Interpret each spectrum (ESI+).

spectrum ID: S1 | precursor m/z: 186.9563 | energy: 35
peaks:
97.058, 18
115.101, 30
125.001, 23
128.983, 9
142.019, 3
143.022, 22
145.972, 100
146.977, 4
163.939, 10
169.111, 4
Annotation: Reads as inorganic or metal-containing ion. A better scan would help confirm this. RT 21.5 min.

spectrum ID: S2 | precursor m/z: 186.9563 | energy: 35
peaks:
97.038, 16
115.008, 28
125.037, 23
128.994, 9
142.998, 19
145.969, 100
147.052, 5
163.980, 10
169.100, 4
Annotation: Reads as inorganic or metal-containing ion. A better scan would help confirm this. RT 21.5 min.

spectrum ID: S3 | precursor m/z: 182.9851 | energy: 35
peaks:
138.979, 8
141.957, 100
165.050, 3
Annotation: Reads as inorganic or metal-containing ion. RT 21.9 min.

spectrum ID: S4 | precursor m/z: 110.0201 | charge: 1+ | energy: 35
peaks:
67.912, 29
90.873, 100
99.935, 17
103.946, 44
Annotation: Reads as inorganic or metal-containing ion. RT 22.6 min.

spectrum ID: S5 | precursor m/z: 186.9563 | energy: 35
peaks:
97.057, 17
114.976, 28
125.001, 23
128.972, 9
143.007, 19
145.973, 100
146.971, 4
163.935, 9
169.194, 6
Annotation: Reads as inorganic or metal-containing ion. A better scan would help confirm this. RT 22.7 min.

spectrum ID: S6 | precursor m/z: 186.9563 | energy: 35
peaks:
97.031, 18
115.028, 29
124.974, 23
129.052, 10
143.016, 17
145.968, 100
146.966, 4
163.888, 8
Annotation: Reads as inorganic or metal-containing ion. A better scan would help confirm this. RT 22.7 min.

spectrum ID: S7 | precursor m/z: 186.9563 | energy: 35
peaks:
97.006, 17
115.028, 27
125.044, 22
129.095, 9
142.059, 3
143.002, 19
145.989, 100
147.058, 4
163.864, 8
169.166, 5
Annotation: Reads as inorganic or metal-containing ion. A better scan would help confirm this. RT 22.8 min.

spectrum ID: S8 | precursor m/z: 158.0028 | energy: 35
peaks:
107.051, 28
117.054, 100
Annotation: Reads as inorganic or metal-containing ion. A better scan would help confirm this. RT 22.8 min.

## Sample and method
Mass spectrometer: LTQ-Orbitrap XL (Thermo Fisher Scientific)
Run details: blank injection
Data set: Physcomitrella patens metabolite analysis using stable isotopes
